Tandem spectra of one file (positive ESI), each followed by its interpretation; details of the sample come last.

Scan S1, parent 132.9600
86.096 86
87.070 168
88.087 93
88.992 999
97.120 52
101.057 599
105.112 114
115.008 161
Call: Likely inorganic or metal-containing ion. A better scan would help confirm this. Estimated probability 0.78. Elutes at 86 s.

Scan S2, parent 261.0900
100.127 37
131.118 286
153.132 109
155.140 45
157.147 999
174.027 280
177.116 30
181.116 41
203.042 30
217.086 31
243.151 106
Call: Ion formula C8H18N2NaO4S+; adduct and structure open. A better scan would help confirm this. Some main peaks are unassigned, so the spectrum may be mixed. Elutes at 108 s.

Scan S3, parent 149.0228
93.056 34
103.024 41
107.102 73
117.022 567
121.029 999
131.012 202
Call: Best ion formula, uncertain: C8H5O3+. Estimated probability 0.84. Elutes at 87 s.
Peak assignments: 121.029 = C7H5O2+ (CO lost)

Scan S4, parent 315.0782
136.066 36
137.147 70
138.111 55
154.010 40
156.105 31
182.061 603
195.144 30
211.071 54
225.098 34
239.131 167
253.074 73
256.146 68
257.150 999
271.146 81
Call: Best ion formula, uncertain: C10H16N2NaO8+. A better scan would help confirm this. Some main peaks are unassigned, so the spectrum may be mixed. Elutes at 123 s.

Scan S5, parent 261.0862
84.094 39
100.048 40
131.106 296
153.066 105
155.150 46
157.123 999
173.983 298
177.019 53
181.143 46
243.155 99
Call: Ion formula C8H18N2NaO4S+; adduct and structure open. A better scan would help confirm this. Some main peaks are unassigned, so the spectrum may be mixed. Elutes at 110 s.

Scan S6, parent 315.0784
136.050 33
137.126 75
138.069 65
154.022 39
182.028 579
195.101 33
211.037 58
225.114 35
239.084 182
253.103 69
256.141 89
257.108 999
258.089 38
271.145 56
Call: Best ion formula, uncertain: C10H16N2NaO8+. A better scan would help confirm this. Some main peaks are unassigned, so the spectrum may be mixed. Elutes at 152 s.

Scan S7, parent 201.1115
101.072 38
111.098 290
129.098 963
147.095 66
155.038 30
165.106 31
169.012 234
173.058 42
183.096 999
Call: Best ion formula, uncertain: C10H17O4+. A better scan would help confirm this. Some main peaks are unassigned, so the spectrum may be mixed. Elutes at 64 s.

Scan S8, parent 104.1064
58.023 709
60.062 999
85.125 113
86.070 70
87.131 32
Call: Best ion formula, uncertain: C5H14NO+. Some main peaks are unassigned, so the spectrum may be mixed. Elutes at 112 s.

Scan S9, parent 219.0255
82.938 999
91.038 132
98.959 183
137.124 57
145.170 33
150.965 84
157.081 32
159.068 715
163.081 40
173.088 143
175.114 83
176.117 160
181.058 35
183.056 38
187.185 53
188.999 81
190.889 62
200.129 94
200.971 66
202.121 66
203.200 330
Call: Likely inorganic or metal-containing ion. A better scan would help confirm this. Estimated probability 0.78. Elutes at 125 s.

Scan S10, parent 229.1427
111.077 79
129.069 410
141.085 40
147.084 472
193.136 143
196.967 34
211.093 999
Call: Best ion formula, uncertain: C12H21O4+. A better scan would help confirm this. Some main peaks are unassigned, so the spectrum may be mixed. Elutes at 65 s.

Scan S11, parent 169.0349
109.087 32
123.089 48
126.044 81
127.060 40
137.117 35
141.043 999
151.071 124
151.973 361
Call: Best ion formula, uncertain: C5H5N4O3+. A better scan would help confirm this. Elutes at 228 s.

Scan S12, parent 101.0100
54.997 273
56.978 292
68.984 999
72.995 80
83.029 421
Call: Likely inorganic or metal-containing ion. A better scan would help confirm this. Estimated probability 0.77. Elutes at 88 s.

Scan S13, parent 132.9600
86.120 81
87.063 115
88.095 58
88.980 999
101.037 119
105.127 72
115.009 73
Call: Likely inorganic or metal-containing ion. A better scan would help confirm this. Estimated probability 0.78. Elutes at 46 s.

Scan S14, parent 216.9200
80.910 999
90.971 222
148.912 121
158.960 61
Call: Likely inorganic or metal-containing ion. Estimated probability 0.80. Elutes at 108 s.

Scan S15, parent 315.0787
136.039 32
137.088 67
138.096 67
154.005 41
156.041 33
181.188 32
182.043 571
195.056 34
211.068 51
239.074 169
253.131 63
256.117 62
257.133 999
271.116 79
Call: Best ion formula, uncertain: C10H16N2NaO8+. A better scan would help confirm this. Some main peaks are unassigned, so the spectrum may be mixed. Elutes at 239 s.

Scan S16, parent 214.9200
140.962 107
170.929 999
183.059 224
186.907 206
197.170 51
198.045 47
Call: Likely inorganic or metal-containing ion. A better scan would help confirm this. Estimated probability 0.78. Elutes at 97 s.

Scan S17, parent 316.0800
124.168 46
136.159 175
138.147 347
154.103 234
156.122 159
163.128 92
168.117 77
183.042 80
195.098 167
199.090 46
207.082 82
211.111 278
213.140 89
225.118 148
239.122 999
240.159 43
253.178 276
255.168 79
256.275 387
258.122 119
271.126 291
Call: Best ion formula, uncertain: C10H16N2NaO8+. What was isolated is the M+1 isotope of that ion. Elutes at 143 s.

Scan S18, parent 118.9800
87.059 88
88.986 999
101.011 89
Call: Likely inorganic or metal-containing ion. A better scan would help confirm this. Estimated probability 0.78. Elutes at 29 s.

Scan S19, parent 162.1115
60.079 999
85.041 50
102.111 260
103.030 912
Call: Best ion formula, uncertain: C7H16NO3+. Some main peaks are unassigned, so the spectrum may be mixed. Elutes at 115 s.

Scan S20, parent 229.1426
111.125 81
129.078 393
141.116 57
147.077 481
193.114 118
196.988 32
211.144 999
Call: Best ion formula, uncertain: C12H21O4+. A better scan would help confirm this. Some main peaks are unassigned, so the spectrum may be mixed. Elutes at 11 s.

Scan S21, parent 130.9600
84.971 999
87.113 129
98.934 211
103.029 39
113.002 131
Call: Likely inorganic or metal-containing ion. A better scan would help confirm this. Estimated probability 0.78. Elutes at 88 s.

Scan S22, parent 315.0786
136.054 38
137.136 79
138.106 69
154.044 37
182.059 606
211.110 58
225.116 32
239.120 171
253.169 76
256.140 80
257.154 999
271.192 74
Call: Best ion formula, uncertain: C10H16N2NaO8+. A better scan would help confirm this. Some main peaks are unassigned, so the spectrum may be mixed. Elutes at 186 s.

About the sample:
Organism: Homo sapiens
MS platform: LTQ Orbitrap Velos (Thermo Scientific)
Preparation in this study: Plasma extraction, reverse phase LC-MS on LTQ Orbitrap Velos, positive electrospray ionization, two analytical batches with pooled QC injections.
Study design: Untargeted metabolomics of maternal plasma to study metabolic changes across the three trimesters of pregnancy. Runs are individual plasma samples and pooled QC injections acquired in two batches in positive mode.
This injection: material: maternal plasma
Dataset: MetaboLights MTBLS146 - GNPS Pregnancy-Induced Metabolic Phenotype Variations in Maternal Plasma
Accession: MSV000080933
